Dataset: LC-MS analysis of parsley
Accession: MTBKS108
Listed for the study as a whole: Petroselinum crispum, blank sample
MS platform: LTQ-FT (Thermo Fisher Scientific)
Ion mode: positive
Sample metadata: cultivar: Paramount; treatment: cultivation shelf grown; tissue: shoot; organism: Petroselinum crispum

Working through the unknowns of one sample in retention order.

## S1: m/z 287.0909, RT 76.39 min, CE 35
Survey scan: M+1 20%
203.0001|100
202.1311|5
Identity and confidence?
Ion formula probably C16H15O5+. A better scan would help confirm this. Some main peaks are unassigned, so the spectrum may be mixed.

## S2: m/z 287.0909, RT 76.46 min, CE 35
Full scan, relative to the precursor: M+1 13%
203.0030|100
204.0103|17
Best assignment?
Ion formula probably C16H15O5+. A better scan would help confirm this. Some main peaks are unassigned, so the spectrum may be mixed.

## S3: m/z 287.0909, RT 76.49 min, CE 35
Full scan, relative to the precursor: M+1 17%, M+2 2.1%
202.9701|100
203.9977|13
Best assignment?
Ion formula probably C16H15O5+. A better scan would help confirm this. Some main peaks are unassigned, so the spectrum may be mixed.

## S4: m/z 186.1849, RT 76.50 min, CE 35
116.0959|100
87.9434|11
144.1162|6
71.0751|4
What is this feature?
Ion formula probably C11H24NO+. A better scan would help confirm this. Some main peaks are unassigned, so the spectrum may be mixed.

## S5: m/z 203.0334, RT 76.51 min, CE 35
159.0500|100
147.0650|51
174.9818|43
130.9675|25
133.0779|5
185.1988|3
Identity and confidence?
Ion formula probably C11H7O4+. Possibly formed in the source. Some main peaks are unassigned, so the spectrum may be mixed.

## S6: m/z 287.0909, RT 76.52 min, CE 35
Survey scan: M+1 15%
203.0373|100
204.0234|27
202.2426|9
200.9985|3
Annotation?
Ion formula probably C16H15O5+. A better scan would help confirm this. Some main peaks are unassigned, so the spectrum may be mixed.

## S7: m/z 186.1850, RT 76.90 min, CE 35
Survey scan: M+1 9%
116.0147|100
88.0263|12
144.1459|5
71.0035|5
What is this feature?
Ion formula probably C11H24NO+. Some main peaks are unassigned, so the spectrum may be mixed.

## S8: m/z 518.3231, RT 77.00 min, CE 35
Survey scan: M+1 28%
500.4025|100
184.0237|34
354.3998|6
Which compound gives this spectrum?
Ion formula probably C26H49NO7P+. A better scan would help confirm this. Some main peaks are unassigned, so the spectrum may be mixed.

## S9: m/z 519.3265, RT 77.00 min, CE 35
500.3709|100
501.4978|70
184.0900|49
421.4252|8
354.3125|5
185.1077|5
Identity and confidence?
Ion formula probably C26H49NO7P+. The selected precursor is its M+1 isotope peak. The spectrum may be mixed.

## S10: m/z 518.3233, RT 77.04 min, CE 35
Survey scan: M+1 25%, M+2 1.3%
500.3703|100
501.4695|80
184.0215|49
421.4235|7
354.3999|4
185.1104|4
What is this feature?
Ion formula probably C26H49NO7P+. A better scan would help confirm this. Some main peaks are unassigned, so the spectrum may be mixed.

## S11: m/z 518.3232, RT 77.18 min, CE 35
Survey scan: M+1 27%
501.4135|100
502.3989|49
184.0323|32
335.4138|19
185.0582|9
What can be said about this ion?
Ion formula probably C26H49NO7P+. A better scan would help confirm this. Some main peaks are unassigned, so the spectrum may be mixed.

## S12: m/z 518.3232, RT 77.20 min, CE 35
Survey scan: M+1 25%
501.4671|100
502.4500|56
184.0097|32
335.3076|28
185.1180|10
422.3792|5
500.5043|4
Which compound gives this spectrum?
Ion formula probably C26H49NO7P+. A better scan would help confirm this. Some main peaks are unassigned, so the spectrum may be mixed.

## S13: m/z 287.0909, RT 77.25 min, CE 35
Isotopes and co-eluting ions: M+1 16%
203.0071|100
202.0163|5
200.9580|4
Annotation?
Ion formula probably C16H15O5+. A better scan would help confirm this. Some main peaks are unassigned, so the spectrum may be mixed.

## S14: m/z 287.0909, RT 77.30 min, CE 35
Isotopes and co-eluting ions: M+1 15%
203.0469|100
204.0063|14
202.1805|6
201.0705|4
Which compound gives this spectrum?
Ion formula probably C16H15O5+. A better scan would help confirm this. Some main peaks are unassigned, so the spectrum may be mixed.

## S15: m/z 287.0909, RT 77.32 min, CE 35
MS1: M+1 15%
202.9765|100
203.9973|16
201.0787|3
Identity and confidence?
Ion formula probably C16H15O5+. A better scan would help confirm this. Some main peaks are unassigned, so the spectrum may be mixed.

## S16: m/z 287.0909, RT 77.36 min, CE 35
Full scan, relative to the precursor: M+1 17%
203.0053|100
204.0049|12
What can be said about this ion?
Ion formula probably C16H15O5+. A better scan would help confirm this. Some main peaks are unassigned, so the spectrum may be mixed.

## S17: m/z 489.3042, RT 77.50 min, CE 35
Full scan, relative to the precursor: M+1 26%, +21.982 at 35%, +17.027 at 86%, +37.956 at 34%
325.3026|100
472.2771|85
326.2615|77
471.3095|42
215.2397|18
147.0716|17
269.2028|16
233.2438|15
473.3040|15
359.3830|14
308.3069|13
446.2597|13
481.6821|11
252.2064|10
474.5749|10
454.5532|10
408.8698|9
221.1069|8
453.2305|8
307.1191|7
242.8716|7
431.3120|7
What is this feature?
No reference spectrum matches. Tentative formulas, best first: C23H46N4O3PS+ (55% of fragment height). Losses from the precursor: NH3 to 472.2771.

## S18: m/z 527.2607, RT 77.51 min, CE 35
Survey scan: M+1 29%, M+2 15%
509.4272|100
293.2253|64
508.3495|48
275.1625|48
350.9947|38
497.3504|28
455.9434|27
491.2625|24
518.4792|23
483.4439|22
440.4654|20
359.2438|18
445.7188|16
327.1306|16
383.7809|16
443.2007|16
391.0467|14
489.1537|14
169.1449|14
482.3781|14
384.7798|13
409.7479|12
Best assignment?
Ion formula probably C28H40NaO8+. Some main peaks are unassigned, so the spectrum may be mixed.

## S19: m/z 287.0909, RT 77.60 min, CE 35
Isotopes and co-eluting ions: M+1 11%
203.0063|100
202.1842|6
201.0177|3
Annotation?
Ion formula probably C16H15O5+. A better scan would help confirm this. Some main peaks are unassigned, so the spectrum may be mixed.

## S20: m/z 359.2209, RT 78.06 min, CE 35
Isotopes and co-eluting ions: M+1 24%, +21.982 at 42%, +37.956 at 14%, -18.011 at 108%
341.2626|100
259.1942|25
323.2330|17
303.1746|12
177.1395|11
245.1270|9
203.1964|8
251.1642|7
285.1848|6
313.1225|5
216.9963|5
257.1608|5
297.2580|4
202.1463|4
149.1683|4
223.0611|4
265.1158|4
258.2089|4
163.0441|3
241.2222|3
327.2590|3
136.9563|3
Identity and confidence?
Ion formula probably C22H31O4+. A better scan would help confirm this. Some main peaks are unassigned, so the spectrum may be mixed.

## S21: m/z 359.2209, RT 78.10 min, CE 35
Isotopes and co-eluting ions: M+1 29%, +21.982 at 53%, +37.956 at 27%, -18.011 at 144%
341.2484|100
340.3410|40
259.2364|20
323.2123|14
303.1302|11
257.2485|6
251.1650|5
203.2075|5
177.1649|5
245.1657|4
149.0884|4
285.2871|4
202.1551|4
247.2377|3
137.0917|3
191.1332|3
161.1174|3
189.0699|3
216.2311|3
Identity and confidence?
Ion formula probably C22H31O4+. A better scan would help confirm this. Some main peaks are unassigned, so the spectrum may be mixed.

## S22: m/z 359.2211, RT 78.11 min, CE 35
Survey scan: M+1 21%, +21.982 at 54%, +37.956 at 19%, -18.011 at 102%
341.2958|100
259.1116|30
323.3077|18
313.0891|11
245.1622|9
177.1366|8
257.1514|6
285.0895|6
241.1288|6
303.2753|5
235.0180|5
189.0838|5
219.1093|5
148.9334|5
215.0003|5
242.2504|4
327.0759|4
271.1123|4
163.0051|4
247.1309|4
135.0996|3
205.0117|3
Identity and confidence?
Ion formula probably C22H31O4+. A better scan would help confirm this. Some main peaks are unassigned, so the spectrum may be mixed.
